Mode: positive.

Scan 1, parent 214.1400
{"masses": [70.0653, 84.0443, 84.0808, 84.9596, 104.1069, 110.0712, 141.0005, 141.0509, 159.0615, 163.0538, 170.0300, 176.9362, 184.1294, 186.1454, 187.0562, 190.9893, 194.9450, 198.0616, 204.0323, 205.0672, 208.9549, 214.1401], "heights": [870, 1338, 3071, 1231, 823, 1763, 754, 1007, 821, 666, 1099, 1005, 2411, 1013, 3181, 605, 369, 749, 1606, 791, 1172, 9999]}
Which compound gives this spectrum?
Precursor loses CO to 186.1454, CH2O to 184.1294. Small ions: 104.1069 C5H14NO+. Retention 12 s.

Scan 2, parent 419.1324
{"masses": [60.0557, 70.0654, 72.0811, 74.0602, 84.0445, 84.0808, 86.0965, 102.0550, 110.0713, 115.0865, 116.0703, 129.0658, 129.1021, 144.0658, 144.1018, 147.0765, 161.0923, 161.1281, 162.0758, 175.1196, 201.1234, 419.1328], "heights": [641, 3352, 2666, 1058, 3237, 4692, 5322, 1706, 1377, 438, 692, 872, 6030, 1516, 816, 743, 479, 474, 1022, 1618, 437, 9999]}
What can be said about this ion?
Small ions: 161.0923 C6H13N2O3+, 147.0765 C5H11N2O3+, 144.1018 C7H14NO2+, 144.0658 C6H10NO3+, 129.0658 C5H9N2O2+, 116.0703 C5H10NO2+, 115.0865 C5H11N2O+, 110.0713 C5H8N3+, 102.0550 C4H8NO2+, 86.0965 C5H12N+, 84.0808 C5H10N+, 84.0445 C4H6NO+, 74.0602 C3H8NO+, 72.0811 C4H10N+, 70.0654 C4H8N+. Formula candidates: C15H24N4O8P+ (100% of fragment height). Retention 23 s.

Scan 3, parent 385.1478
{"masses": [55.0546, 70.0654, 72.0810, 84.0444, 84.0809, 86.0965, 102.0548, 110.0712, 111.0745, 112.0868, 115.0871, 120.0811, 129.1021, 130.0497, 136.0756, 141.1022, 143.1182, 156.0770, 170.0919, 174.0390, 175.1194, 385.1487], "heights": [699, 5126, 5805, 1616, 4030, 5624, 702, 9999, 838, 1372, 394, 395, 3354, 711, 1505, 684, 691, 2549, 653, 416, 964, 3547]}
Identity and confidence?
Small ions: 170.0919 C7H12N3O2+, 156.0770 C6H10N3O2+, 143.1182 C7H15N2O+, 141.1022 C7H13N2O+, 136.0756 C8H10NO+, 130.0497 C5H8NO3+, 112.0868 C5H10N3+, 110.0712 C5H8N3+, 102.0548 C4H8NO2+, 86.0965 C5H12N+, 84.0809 C5H10N+, 84.0444 C4H6NO+, 72.0810 C4H10N+, 70.0654 C4H8N+, 55.0546 C4H7+. Retention 25 s.

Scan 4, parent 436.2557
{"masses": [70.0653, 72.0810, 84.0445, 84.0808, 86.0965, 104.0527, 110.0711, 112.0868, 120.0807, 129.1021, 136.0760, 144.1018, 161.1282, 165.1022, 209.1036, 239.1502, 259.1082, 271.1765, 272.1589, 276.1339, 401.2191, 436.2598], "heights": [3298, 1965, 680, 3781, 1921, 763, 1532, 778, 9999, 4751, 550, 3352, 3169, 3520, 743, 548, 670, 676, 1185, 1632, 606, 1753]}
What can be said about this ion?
Best ion formula, uncertain: C21H34N5O5+. Retention 27 s.
Peaks: 436.2598 C21H34N5O5+ (precursor); 401.2191 C21H29N4O4+ loss of H2O + NH3; 276.1339 C14H18N3O3+; 271.1765 C12H23N4O3+; 259.1082 C14H15N2O3+; 239.1502 C11H19N4O2+; 209.1036 C9H13N4O2+; 165.1022 C9H13N2O+; 161.1282 C7H17N2O2+; 144.1018 C7H14NO2+; 136.0760 C8H10NO+; 112.0868 C5H10N3+; 110.0711 C5H8N3+; 86.0965 C5H12N+; 84.0808 C5H10N+; 84.0445 C4H6NO+; 72.0810 C4H10N+; 70.0653 C4H8N+

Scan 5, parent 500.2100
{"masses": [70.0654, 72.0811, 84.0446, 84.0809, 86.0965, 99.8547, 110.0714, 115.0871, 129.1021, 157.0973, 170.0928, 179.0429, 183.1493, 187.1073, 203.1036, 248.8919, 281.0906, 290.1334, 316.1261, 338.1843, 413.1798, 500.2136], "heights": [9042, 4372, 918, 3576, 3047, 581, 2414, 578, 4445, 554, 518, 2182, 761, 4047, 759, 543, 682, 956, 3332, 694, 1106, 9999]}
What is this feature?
Likely formula C22H31N5O7 ([M+Na]+, ion C22H31N5NaO7+). This ion alone may not settle the call. Retention 36 s.
Peaks: 500.2136 C22H31N5NaO7+ (precursor); 413.1798 C19H26N4NaO5+ loss of C3H5NO2; 338.1843 C18H25N3NaO2+; 281.0906 C14H14N2NaO3+; 187.1073 C8H15N2O3+; 183.1493 C10H19N2O+; 179.0429 C6H8N2NaO3+; 170.0928 C7H12N3O2+; 157.0973 C7H13N2O2+; 115.0871 C5H11N2O+; 110.0714 C5H8N3+; 86.0965 C5H12N+; 84.0809 C5H10N+; 84.0446 C4H6NO+; 72.0811 C4H10N+; 70.0654 C4H8N+

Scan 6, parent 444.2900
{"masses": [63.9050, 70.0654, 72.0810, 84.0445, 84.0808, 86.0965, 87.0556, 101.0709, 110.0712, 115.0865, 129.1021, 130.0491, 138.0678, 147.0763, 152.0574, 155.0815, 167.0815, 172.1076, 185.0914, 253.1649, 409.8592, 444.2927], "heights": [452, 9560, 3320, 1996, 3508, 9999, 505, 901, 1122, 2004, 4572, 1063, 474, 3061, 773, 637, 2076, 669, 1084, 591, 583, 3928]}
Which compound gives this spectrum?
Small ions: 172.1076 C7H14N3O2+, 167.0815 C8H11N2O2+, 155.0815 C7H11N2O2+, 147.0763 C5H11N2O3+, 115.0865 C5H11N2O+, 110.0712 C5H8N3+, 101.0709 C4H9N2O+, 87.0556 C3H7N2O+, 86.0965 C5H12N+, 84.0808 C5H10N+, 84.0445 C4H6NO+, 72.0810 C4H10N+, 70.0654 C4H8N+. Retention 43 s.

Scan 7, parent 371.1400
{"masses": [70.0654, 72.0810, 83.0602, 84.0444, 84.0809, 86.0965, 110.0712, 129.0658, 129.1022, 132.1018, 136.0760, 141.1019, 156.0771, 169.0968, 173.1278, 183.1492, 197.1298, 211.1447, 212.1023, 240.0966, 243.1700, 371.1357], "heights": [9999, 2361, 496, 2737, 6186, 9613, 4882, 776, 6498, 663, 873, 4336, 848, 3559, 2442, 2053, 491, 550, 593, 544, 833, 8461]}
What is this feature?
Small ions: 136.0760 C8H10NO+, 132.1018 C6H14NO2+, 129.0658 C5H9N2O2+, 110.0712 C5H8N3+, 86.0965 C5H12N+, 84.0809 C5H10N+, 84.0444 C4H6NO+, 72.0810 C4H10N+, 70.0654 C4H8N+. Formula candidates: C11H23N4O10+ (92% of fragment height). Retention 46 s.

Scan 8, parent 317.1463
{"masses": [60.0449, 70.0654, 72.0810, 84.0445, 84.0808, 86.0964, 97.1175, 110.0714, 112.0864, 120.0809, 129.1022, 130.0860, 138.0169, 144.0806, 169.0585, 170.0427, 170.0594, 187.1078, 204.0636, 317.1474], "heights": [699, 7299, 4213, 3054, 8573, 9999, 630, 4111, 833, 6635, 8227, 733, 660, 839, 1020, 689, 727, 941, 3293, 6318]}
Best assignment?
Best ion formula, uncertain: C15H22N2NaO4+. This ion alone may not settle the call. Retention 57 s.
Peaks: 317.1474 C15H22N2NaO4+ (precursor); 204.0636 C9H11NNaO3+; 187.1078 C8H15N2O3+; 170.0594 C11H8NO+; 170.0427 C5H9NNaO4+; 169.0585 C5H10N2NaO3+; 144.0806 C10H10N+; 138.0169 C4H5NNaO3+; 130.0860 C6H12NO2+; 86.0964 C5H12N+; 84.0808 C5H10N+; 84.0445 C4H6NO+; 72.0810 C4H10N+; 70.0654 C4H8N+; 60.0449 C2H6NO+

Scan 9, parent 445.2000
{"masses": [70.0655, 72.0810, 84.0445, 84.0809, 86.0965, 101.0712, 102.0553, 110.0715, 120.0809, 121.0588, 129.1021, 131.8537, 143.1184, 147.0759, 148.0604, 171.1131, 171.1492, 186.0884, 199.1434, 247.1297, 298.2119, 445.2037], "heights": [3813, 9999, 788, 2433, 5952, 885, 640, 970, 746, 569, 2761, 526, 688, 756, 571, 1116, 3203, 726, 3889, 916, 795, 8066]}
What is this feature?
Small ions: 171.1492 C9H19N2O+, 171.1131 C8H15N2O2+, 147.0759 C5H11N2O3+, 143.1184 C7H15N2O+, 110.0715 C5H8N3+, 102.0553 C4H8NO2+, 101.0712 C4H9N2O+, 86.0965 C5H12N+, 84.0809 C5H10N+, 84.0445 C4H6NO+, 72.0810 C4H10N+, 70.0655 C4H8N+. Formula candidates: C20H33N2O7S+ (90% of fragment height). Retention 59 s.

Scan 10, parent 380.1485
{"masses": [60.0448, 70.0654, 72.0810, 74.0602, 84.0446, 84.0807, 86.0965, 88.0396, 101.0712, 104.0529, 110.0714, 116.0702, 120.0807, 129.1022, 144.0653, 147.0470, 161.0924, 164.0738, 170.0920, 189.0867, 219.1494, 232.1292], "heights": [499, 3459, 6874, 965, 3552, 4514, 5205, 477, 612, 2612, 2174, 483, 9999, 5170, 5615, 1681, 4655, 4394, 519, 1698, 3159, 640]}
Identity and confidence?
Formula candidates: C14H26N3O7S+ (100% of fragment height). If right, neutral C14H25N3O7S, [M+H]+. Under C14H26N3O7S+: main product ions: 232.1292 C9H18N3O4+, 219.1494 C13H19N2O+, 189.0867 C7H13N2O4+, 170.0920 C7H12N3O2+, 164.0738 C6H14NO2S+, 161.0924 C6H13N2O3+, 147.0470 C6H11O2S+, 144.0653 C6H10NO3+, 116.0702 C5H10NO2+, 110.0714 C5H8N3+, 104.0529 C4H10NS+, 101.0712 C4H9N2O+, 88.0396 C3H6NO2+, 86.0965 C5H12N+, 84.0807 C5H10N+, 84.0446 C4H6NO+, 74.0602 C3H8NO+, 72.0810 C4H10N+, 70.0654 C4H8N+, 60.0448 C2H6NO+. Retention 61 s.

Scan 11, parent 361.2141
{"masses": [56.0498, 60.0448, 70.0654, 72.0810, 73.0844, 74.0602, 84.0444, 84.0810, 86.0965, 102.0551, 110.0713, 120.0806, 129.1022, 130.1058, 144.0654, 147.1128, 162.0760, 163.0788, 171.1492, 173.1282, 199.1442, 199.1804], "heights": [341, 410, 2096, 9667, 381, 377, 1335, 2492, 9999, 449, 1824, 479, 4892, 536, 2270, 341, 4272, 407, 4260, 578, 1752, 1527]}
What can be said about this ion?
Small ions: 171.1492 C9H19N2O+, 144.0654 C6H10NO3+, 110.0713 C5H8N3+, 86.0965 C5H12N+, 84.0810 C5H10N+, 84.0444 C4H6NO+, 72.0810 C4H10N+, 70.0654 C4H8N+. Formula candidates: C17H33N2O4S+ (90% of fragment height). Retention 65 s.

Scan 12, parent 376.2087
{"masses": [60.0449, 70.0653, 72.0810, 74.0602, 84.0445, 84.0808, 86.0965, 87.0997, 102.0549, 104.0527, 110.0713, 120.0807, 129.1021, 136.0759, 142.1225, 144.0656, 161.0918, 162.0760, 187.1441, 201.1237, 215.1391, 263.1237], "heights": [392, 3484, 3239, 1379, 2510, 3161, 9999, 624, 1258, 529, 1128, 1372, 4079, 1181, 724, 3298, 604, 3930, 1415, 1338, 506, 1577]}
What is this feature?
Small ions: 161.0918 C6H13N2O3+, 144.0656 C6H10NO3+, 142.1225 C8H16NO+, 136.0759 C8H10NO+, 110.0713 C5H8N3+, 102.0549 C4H8NO2+, 86.0965 C5H12N+, 84.0808 C5H10N+, 84.0445 C4H6NO+, 74.0602 C3H8NO+, 72.0810 C4H10N+, 70.0653 C4H8N+. Retention 67 s.

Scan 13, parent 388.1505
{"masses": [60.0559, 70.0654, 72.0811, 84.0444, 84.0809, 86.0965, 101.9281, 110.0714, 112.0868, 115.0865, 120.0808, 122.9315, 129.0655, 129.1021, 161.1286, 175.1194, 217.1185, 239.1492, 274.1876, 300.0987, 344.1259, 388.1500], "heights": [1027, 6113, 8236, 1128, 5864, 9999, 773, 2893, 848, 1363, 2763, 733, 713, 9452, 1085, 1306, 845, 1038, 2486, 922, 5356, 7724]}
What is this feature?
Small ions: 161.1286 C7H17N2O2+, 129.0655 C5H9N2O2+, 115.0865 C5H11N2O+, 112.0868 C5H10N3+, 110.0714 C5H8N3+, 86.0965 C5H12N+, 84.0809 C5H10N+, 84.0444 C4H6NO+, 72.0811 C4H10N+, 70.0654 C4H8N+. Formula candidates: C19H22N3O6+ (83% of fragment height). Retention 74 s.

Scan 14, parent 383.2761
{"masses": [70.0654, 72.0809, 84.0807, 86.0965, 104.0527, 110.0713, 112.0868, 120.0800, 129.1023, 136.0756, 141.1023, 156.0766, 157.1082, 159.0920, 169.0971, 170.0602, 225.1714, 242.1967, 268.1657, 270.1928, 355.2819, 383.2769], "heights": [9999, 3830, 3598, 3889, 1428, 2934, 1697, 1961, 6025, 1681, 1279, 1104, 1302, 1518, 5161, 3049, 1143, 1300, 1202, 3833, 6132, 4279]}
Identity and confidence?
[M+H-H2O]+ of C18H36N6O4; a weak lead is leucylisoleucylarginine, CCC(C)C(NC(=O)C(N)CC(C)C)C(=O)NC(CCCN=C(N)N)C(=O)O or something close to it. This ion alone may not settle the call. Retention 89 s.
Peaks: 383.2769 C18H35N6O3+ (precursor); 355.2819 C17H35N6O2+ loss of CO; 270.1928 C12H24N5O2+; 268.1657 C13H22N3O3+; 242.1967 C11H24N5O+; 225.1714 C11H21N4O+; 170.0602 C11H8NO+; 169.0971 C8H13N2O2+; 159.0920 C10H11N2+; 157.1082 C6H13N4O+; 156.0766 C6H10N3O2+; 141.1023 C7H13N2O+; 136.0756 C8H10NO+; 112.0868 C5H10N3+; 110.0713 C5H8N3+; 86.0965 C5H12N+; 84.0807 C5H10N+; 72.0809 C4H10N+; 70.0654 C4H8N+

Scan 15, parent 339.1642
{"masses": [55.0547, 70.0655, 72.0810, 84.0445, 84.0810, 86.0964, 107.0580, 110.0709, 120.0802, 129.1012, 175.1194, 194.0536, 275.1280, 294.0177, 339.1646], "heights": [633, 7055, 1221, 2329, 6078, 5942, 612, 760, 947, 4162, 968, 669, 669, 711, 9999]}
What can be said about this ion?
Best ion formula, uncertain: C13H24N4NaO5+. Retention 93 s.
Peaks: 339.1646 C13H24N4NaO5+ (precursor); 194.0536 C6H9N3NaO3+; 175.1194 C6H15N4O2+; 110.0709 C5H8N3+; 107.0580 C4H8N2Na+; 86.0964 C5H12N+; 84.0810 C5H10N+; 84.0445 C4H6NO+; 72.0810 C4H10N+; 70.0655 C4H8N+; 55.0547 C4H7+

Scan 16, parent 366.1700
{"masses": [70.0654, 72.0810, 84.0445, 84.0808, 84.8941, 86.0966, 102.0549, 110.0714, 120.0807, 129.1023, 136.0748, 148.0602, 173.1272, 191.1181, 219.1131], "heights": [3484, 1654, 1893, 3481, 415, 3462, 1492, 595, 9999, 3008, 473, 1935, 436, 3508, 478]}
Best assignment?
Small ions: 110.0714 C5H8N3+, 102.0549 C4H8NO2+, 86.0966 C5H12N+, 84.0808 C5H10N+, 84.0445 C4H6NO+, 72.0810 C4H10N+, 70.0654 C4H8N+. Retention 101 s.

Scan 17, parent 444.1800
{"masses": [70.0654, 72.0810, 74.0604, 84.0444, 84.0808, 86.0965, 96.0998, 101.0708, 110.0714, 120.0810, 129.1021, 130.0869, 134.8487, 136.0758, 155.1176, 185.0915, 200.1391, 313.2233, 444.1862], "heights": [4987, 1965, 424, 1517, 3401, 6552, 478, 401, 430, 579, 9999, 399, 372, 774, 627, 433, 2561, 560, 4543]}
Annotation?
Small ions: 136.0758 C8H10NO+, 86.0965 C5H12N+, 84.0808 C5H10N+, 84.0444 C4H6NO+, 72.0810 C4H10N+, 70.0654 C4H8N+. Formula candidates: C19H30N3O7S+ (91% of fragment height). Retention 108 s.

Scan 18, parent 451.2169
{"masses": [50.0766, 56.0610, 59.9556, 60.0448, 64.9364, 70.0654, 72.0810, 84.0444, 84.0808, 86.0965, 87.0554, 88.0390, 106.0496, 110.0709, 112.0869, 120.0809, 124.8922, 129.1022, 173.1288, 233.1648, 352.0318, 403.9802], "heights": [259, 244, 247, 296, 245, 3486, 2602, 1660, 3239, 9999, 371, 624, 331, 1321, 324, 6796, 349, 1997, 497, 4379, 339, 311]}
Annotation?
Best ion formula, uncertain: C21H31N4O7+. Retention 115 s.
Peaks: 233.1648 C14H21N2O+; 173.1288 C8H17N2O2+; 110.0709 C5H8N3+; 88.0390 C3H6NO2+; 86.0965 C5H12N+; 84.0808 C5H10N+; 84.0444 C4H6NO+; 72.0810 C4H10N+; 70.0654 C4H8N+

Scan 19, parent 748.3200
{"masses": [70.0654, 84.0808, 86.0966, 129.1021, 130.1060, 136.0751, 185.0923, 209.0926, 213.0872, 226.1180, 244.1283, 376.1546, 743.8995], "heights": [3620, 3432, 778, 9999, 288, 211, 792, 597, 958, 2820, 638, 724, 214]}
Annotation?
Small ions: 86.0966 C5H12N+, 84.0808 C5H10N+, 70.0654 C4H8N+. Retention 138 s.

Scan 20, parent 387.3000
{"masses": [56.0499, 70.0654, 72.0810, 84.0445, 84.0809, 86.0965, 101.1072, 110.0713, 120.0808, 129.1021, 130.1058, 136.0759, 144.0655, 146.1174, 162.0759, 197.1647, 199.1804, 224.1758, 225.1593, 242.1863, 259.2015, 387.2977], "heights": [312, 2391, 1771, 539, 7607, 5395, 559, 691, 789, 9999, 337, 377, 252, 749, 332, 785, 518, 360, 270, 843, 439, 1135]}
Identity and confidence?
Formula candidates: C24H39N2O2+ (81% of fragment height). If right, neutral C24H38N2O2, [M+H]+. Under C24H39N2O2+: fragment formulas: 199.1804 C11H23N2O+, 197.1647 C11H21N2O+, 146.1174 C7H16NO2+, 101.1072 C5H13N2+, 86.0965 C5H12N+, 84.0809 C5H10N+, 84.0445 C4H6NO+, 72.0810 C4H10N+, 70.0654 C4H8N+. Retention 152 s.

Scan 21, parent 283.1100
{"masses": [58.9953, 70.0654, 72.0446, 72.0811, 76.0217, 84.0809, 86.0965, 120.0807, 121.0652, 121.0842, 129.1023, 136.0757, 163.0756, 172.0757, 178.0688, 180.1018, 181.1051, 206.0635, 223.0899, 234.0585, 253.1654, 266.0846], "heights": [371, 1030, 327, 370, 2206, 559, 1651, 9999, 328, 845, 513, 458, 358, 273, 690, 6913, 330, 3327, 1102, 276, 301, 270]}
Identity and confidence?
Likely formula C13H18N2O3S ([M+H]+, ion C13H19N2O3S+). Likely class: Carboxylic acids and derivatives. Retention 155 s.
Ranked candidates for C13H18N2O3S [M+H]+: COC(=O)C(Cc1ccccc1)NC(=O)C(N)CS (in silico) (17%); not listed (83%)
Peaks: 223.0899 C11H15N2OS+ loss of C2H4O2; 206.0635 C11H12NOS+ loss of C2H7NO2; 180.1018 C10H14NO2+; 178.0688 C10H12NS+; 136.0757 C8H10NO+; 86.0965 C5H12N+; 84.0809 C5H10N+; 76.0217 C2H6NS+; 70.0654 C4H8N+

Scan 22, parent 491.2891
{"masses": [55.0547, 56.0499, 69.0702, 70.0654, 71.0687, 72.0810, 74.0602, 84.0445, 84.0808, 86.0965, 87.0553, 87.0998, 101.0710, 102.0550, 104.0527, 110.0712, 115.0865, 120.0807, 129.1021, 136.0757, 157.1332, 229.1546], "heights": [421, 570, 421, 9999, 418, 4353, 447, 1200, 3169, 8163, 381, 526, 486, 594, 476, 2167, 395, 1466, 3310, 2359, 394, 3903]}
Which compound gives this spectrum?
Small ions: 136.0757 C8H10NO+, 110.0712 C5H8N3+, 102.0550 C4H8NO2+, 86.0965 C5H12N+, 84.0808 C5H10N+, 84.0445 C4H6NO+, 72.0810 C4H10N+, 70.0654 C4H8N+, 56.0499 C3H6N+. Formula candidates: C22H43N4O6S+ (95% of fragment height); C30H39N2O4+ (86% of fragment height). Retention 171 s.

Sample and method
Sample origin: Mus musculus
Acquired on: Q Exactive
Method: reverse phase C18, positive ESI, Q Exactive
Material: stomach
Extract: methanol-water (1:1)
Dataset: ABX 3D Mouse Plates 1-16
Tags: 3DMouse
